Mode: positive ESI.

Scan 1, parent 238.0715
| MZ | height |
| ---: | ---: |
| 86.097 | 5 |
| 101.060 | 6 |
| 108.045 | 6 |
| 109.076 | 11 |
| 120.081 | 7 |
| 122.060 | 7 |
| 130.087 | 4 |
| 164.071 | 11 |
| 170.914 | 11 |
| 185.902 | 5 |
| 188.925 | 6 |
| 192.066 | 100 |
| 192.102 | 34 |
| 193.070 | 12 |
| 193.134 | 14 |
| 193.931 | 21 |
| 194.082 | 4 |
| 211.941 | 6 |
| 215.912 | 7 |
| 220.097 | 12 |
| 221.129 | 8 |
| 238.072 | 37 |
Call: Ion C11H12NO5+, likely [M+H]+ of C11H11NO5; structure open. RT = 45 s

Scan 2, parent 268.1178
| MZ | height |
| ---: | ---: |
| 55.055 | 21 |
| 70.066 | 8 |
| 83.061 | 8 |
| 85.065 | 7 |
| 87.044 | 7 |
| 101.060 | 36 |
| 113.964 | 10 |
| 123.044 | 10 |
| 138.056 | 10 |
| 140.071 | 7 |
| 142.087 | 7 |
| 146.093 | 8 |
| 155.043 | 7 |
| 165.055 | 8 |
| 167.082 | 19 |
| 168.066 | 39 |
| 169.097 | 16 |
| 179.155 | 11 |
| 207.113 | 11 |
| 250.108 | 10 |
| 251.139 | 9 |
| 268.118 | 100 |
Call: Mass differences fit H2O to 250.108. Formula candidates: C13H18NO5+, score 0.65. Top candidate: [M+H]+ of C13H17NO5. If C13H18NO5+: fragments: 250.108 C13H16NO4+, 168.066 C8H10NO3+, 165.055 C9H9O3+, 142.087 C7H12NO2+, 140.071 C7H10NO2+, 138.056 C7H8NO2+, 123.044 C7H7O2+, 101.060 C5H9O2+, 87.044 C4H7O2+, 85.065 C5H9O+, 70.066 C4H8N+, 55.055 C4H7+. RT = 39 s

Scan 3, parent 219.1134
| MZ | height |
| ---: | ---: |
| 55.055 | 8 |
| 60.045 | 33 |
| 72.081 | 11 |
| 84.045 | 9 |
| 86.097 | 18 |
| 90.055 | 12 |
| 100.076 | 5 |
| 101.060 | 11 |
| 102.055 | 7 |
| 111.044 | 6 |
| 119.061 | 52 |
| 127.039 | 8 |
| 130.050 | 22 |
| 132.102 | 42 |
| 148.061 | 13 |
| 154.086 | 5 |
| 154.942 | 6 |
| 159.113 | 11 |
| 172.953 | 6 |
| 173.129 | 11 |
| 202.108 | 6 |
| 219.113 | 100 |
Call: Best ion formula, uncertain: C12H15N2O2+. (p = 0.58). RT = 44 s.
Candidates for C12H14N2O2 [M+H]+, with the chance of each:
- 5-(benzimidazol-1-yl)pentanoic acid, O=C(O)CCCCn1cnc2ccccc21, p=0.11
- not listed, p=0.89
Annotated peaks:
- m/z 55.055 C4H7+
- m/z 60.045 C2H6NO+
- m/z 72.081 C4H10N+
- m/z 84.045 C4H6NO+
- m/z 90.055 C3H8NO2+
- m/z 100.076 C5H10NO+
- m/z 101.060 C5H9O2+
- m/z 102.055 C4H8NO2+
- m/z 111.044 C6H7O2+
- m/z 119.061 C7H7N2+
- m/z 154.086 C8H12NO2+
- m/z 219.113 C12H15N2O2+ (precursor)

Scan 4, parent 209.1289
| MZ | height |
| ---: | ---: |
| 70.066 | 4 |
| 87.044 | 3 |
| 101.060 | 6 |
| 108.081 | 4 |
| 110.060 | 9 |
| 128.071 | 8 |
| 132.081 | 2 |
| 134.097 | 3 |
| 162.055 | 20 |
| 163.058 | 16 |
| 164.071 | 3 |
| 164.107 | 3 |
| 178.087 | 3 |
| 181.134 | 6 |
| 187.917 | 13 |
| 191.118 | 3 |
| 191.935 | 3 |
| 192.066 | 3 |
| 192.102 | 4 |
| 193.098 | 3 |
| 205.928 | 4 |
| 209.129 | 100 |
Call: Composition C11H17N2O2+; not identified further. A better scan would help confirm this. (p = 0.95). RT = 45 s.
Annotated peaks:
- m/z 70.066 C4H8N+
- m/z 87.044 C4H7O2+
- m/z 101.060 C5H9O2+
- m/z 108.081 C7H10N+
- m/z 110.060 C6H8NO+
- m/z 128.071 C6H10NO2+
- m/z 132.081 C9H10N+
- m/z 134.097 C9H12N+
- m/z 164.071 C9H10NO2+
- m/z 164.107 C10H14NO+
- m/z 178.087 C10H12NO2+
- m/z 181.134 C10H17N2O+
- m/z 191.118 C11H15N2O+
- m/z 192.102 C11H14NO2+
- m/z 193.098 C10H13N2O2+
- m/z 209.129 C11H17N2O2+ (precursor)

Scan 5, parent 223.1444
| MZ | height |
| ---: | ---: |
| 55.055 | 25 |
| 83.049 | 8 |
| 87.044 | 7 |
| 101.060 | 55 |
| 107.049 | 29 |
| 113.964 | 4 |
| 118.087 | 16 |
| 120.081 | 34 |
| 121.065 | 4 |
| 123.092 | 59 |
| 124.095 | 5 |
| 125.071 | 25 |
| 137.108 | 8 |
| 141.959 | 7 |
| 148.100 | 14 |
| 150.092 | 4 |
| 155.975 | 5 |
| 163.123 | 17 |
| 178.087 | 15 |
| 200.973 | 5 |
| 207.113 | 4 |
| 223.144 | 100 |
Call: Best ion formula, uncertain: C12H19N2O2+. (p = 0.87). RT = 38 s.
Annotated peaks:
- m/z 55.055 C4H7+
- m/z 83.049 C5H7O+
- m/z 87.044 C4H7O2+
- m/z 101.060 C5H9O2+
- m/z 107.049 C7H7O+
- m/z 118.087 C5H12NO2+
- m/z 120.081 C8H10N+
- m/z 121.065 C8H9O+
- m/z 123.092 C7H11N2+
- m/z 125.071 C6H9N2O+
- m/z 137.108 C8H13N2+
- m/z 148.100 C9H12N2+•
- m/z 150.092 C9H12NO+
- m/z 163.123 C10H15N2+
- m/z 178.087 C10H12NO2+
- m/z 207.113 C11H15N2O2+
- m/z 223.144 C12H19N2O2+ (precursor)

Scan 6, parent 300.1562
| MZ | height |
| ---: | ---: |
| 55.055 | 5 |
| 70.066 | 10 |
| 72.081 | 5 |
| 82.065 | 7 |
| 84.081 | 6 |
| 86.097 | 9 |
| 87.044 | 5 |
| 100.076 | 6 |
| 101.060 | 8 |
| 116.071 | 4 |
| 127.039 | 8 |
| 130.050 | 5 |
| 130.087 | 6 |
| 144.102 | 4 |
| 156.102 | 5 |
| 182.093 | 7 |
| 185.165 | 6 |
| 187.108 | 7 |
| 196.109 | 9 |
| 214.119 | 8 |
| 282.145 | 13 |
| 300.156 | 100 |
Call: Best ion formula, uncertain: C13H22N3O5+. A better scan would help confirm this. (p = 0.73). RT = 43 s.
Annotated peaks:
- m/z 55.055 C4H7+
- m/z 70.066 C4H8N+
- m/z 72.081 C4H10N+
- m/z 82.065 C5H8N+
- m/z 84.081 C5H10N+
- m/z 86.097 C5H12N+
- m/z 87.044 C4H7O2+
- m/z 100.076 C5H10NO+
- m/z 101.060 C5H9O2+
- m/z 116.071 C5H10NO2+
- m/z 127.039 C6H7O3+
- m/z 130.050 C5H8NO3+
- m/z 130.087 C6H12NO2+
- m/z 144.102 C7H14NO2+
- m/z 156.102 C8H14NO2+
- m/z 182.093 C8H12N3O2+
- m/z 185.165 C10H21N2O+
- m/z 187.108 C8H15N2O3+
- m/z 196.109 C9H14N3O2+
- m/z 214.119 C9H16N3O3+
- m/z 282.145 C13H20N3O4+
- m/z 300.156 C13H22N3O5+ (precursor)

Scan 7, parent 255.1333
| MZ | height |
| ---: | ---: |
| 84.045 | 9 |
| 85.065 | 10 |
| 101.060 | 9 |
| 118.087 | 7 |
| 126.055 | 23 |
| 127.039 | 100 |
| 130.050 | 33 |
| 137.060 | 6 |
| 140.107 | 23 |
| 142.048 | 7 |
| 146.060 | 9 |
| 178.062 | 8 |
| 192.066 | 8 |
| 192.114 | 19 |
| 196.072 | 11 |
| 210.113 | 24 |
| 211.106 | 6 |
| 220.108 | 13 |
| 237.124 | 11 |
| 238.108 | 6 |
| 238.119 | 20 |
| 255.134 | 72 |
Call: Best ion formula, uncertain: C12H19N2O4+. A better scan would help confirm this. (p = 0.57). RT = 41 s.
Annotated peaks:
- m/z 84.045 C4H6NO+
- m/z 85.065 C5H9O+
- m/z 101.060 C5H9O2+
- m/z 118.087 C5H12NO2+
- m/z 126.055 C6H8NO2+
- m/z 127.039 C6H7O3+
- m/z 130.050 C5H8NO3+
- m/z 137.060 C8H9O2+
- m/z 140.107 C8H14NO+
- m/z 146.060 C9H8NO+
- m/z 192.066 C10H10NO3+
- m/z 210.113 C11H16NO3+
- m/z 237.124 C12H17N2O3+
- m/z 238.108 C12H16NO4+
- m/z 255.134 C12H19N2O4+ (precursor)

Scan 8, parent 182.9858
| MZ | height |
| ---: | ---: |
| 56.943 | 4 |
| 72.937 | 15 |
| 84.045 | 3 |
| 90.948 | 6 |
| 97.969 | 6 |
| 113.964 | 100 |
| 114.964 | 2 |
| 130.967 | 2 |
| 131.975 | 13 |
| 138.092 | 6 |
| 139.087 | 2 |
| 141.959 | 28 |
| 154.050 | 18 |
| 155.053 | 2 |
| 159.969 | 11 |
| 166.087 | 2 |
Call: Reads as inorganic or metal-containing ion. (p = 0.80). RT = 39 s

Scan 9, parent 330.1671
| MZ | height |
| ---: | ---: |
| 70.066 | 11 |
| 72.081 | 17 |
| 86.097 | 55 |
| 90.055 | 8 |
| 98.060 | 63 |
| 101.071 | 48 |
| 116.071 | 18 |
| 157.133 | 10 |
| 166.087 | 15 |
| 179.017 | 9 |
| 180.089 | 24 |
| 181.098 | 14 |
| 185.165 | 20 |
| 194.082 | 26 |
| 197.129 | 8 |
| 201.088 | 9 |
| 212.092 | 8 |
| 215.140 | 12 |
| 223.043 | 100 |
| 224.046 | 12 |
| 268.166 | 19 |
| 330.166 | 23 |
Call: Ion C14H24N3O6+, likely [M+H]+ of C14H23N3O6; structure open. A better scan would help confirm this. (p = 0.80). RT = 40 s.
Candidates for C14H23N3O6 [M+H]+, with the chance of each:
- Pro-Asp-Val, CC(C)C(NC(=O)C(CC(=O)O)NC(=O)C1CCCN1)C(=O)O, p=0.07
- Asp-Pro-Val, CC(C)C(NC(=O)C1CCCN1C(=O)C(N)CC(=O)O)C(=O)O, p=0.05
- not listed, p=0.88
Annotated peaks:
- m/z 70.066 C4H8N+
- m/z 72.081 C4H10N+
- m/z 86.097 C5H12N+
- m/z 90.055 C3H8NO2+
- m/z 98.060 C5H8NO+
- m/z 101.071 C4H9N2O+
- m/z 116.071 C5H10NO2+
- m/z 157.133 C8H17N2O+
- m/z 166.087 C9H12NO2+
- m/z 181.098 C9H13N2O2+
- m/z 185.165 C10H21N2O+
- m/z 194.082 C10H12NO3+
- m/z 197.129 C10H17N2O2+
- m/z 201.088 C8H13N2O4+
- m/z 212.092 C10H14NO4+
- m/z 215.140 C10H19N2O3+
- m/z 268.166 C13H22N3O3+
- m/z 330.166 C14H24N3O6+ (precursor)

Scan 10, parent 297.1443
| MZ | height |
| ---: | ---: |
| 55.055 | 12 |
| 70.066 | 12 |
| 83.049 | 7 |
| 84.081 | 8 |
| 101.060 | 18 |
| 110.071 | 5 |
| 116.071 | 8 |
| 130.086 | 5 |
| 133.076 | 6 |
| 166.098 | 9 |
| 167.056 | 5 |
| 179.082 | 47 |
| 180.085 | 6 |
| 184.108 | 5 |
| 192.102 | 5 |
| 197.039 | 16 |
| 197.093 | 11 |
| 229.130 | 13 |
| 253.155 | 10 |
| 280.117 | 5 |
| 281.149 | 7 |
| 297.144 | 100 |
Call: Best ion formula, uncertain: C14H21N2O5+. Another ion of the same compound would help confirm this. (p = 0.68). RT = 40 s.
Annotated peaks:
- m/z 55.055 C4H7+
- m/z 70.066 C4H8N+
- m/z 83.049 C5H7O+
- m/z 84.081 C5H10N+
- m/z 101.060 C5H9O2+
- m/z 116.071 C5H10NO2+
- m/z 130.086 C6H12NO2+
- m/z 133.076 C8H9N2+
- m/z 179.082 C9H11N2O2+
- m/z 192.102 C11H14NO2+
- m/z 197.093 C9H13N2O3+
- m/z 253.155 C13H21N2O3+
- m/z 297.144 C14H21N2O5+ (precursor)

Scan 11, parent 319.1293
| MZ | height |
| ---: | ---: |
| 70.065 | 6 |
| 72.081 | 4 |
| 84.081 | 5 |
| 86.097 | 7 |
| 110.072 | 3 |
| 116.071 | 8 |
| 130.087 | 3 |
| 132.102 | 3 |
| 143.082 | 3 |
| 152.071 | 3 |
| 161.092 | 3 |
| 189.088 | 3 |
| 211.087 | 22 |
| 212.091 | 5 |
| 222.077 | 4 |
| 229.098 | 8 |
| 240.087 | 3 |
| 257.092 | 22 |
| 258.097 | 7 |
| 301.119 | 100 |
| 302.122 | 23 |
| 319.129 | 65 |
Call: Ion C16H19N2O5+, likely [M+H]+ of C16H18N2O5; structure open. A better scan would help confirm this. (p = 0.75). RT = 44 s.
Candidates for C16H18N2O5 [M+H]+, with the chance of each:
- 1-(9H-pyrido[3,4-b]indol-1-yl)pentane-1,2,3,4,5-pentol, OCC(O)C(O)C(O)C(O)c1nccc2c1[nH]c1ccccc12 (in silico), p=0.08
- OCc1cc2c([nH]c3ccccc32)c(C(O)C(O)C(O)CO)n1, p=0.04
- 1-(1H-perimidin-2-yl)pentane-1,2,3,4,5-pentol, OCC(O)C(O)C(O)C(O)C1=Nc2cccc3cccc(c23)N1, p=0.03
- not listed, p=0.85
Annotated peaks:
- m/z 70.065 C4H8N+
- m/z 84.081 C5H10N+
- m/z 86.097 C5H12N+
- m/z 116.071 C5H10NO2+
- m/z 211.087 C13H11N2O+
- m/z 229.098 C13H13N2O2+
- m/z 257.092 C14H13N2O3+
- m/z 301.119 C16H17N2O4+
- m/z 319.129 C16H19N2O5+ (precursor)

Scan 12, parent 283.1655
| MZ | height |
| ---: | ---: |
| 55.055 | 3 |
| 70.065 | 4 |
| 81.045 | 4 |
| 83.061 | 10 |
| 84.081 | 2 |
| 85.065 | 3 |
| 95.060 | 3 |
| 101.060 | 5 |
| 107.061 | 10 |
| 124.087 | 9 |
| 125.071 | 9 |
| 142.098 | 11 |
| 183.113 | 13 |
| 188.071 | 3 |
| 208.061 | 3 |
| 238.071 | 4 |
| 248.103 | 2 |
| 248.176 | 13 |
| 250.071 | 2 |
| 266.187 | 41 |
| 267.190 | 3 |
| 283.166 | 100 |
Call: Best ion formula, uncertain: C14H23N2O4+. Another ion of the same compound would help confirm this. RT = 44 s

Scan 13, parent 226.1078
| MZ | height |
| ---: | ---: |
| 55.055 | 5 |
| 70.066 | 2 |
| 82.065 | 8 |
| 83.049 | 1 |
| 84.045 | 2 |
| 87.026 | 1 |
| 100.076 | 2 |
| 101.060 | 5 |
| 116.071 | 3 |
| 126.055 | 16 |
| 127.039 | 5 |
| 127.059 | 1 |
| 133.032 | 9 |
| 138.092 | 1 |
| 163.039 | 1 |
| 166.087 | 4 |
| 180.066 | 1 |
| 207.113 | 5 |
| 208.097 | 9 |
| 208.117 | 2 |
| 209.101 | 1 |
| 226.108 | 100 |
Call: Ion C11H16NO4+, likely [M+H]+ of C11H15NO4; structure open. (p = 0.76). RT = 42 s.
Annotated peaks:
- m/z 55.055 C4H7+
- m/z 70.066 C4H8N+
- m/z 82.065 C5H8N+
- m/z 83.049 C5H7O+
- m/z 84.045 C4H6NO+
- m/z 100.076 C5H10NO+
- m/z 101.060 C5H9O2+
- m/z 116.071 C5H10NO2+
- m/z 126.055 C6H8NO2+
- m/z 127.039 C6H7O3+
- m/z 138.092 C8H12NO+
- m/z 163.039 C9H7O3+
- m/z 166.087 C9H12NO2+
- m/z 180.066 C9H10NO3+
- m/z 208.097 C11H14NO3+
- m/z 226.108 C11H16NO4+ (precursor)

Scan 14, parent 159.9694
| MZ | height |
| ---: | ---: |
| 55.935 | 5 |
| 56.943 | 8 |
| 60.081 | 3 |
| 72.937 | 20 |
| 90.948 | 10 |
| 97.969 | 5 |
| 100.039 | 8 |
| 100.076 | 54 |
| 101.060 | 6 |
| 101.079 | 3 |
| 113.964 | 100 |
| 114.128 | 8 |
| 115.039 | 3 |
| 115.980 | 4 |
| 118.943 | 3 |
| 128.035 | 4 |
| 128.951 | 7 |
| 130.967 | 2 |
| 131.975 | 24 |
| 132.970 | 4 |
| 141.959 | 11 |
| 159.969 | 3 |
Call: Reads as inorganic or metal-containing ion. (p = 0.80). RT = 40 s

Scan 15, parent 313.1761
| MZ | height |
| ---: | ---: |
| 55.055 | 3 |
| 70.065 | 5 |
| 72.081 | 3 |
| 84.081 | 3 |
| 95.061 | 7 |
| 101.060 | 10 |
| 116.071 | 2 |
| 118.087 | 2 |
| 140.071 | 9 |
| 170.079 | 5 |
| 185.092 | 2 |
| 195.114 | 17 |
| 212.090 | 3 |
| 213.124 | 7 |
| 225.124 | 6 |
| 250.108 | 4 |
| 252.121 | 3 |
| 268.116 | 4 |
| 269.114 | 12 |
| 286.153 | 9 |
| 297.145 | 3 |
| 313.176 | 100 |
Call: Best ion formula, uncertain: C15H25N2O5+. A better scan would help confirm this. (p = 0.70). RT = 45 s.
Annotated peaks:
- m/z 55.055 C4H7+
- m/z 70.065 C4H8N+
- m/z 72.081 C4H10N+
- m/z 84.081 C5H10N+
- m/z 95.061 C5H7N2+
- m/z 101.060 C5H9O2+
- m/z 116.071 C5H10NO2+
- m/z 118.087 C5H12NO2+
- m/z 140.071 C7H10NO2+
- m/z 185.092 C8H13N2O3+
- m/z 195.114 C10H15N2O2+
- m/z 213.124 C10H17N2O3+
- m/z 225.124 C11H17N2O3+
- m/z 250.108 C13H16NO4+
- m/z 269.114 C12H17N2O5+
- m/z 286.153 C13H22N2O5+•
- m/z 297.145 C14H21N2O5+
- m/z 313.176 C15H25N2O5+ (precursor)

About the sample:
Organism: Homo sapiens
Instrument: Q Exactive
Material: feces
Extract: methanol-water (1:1)
Method: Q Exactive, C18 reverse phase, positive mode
Treatment: vegan diet
Material form: aqueous
Project: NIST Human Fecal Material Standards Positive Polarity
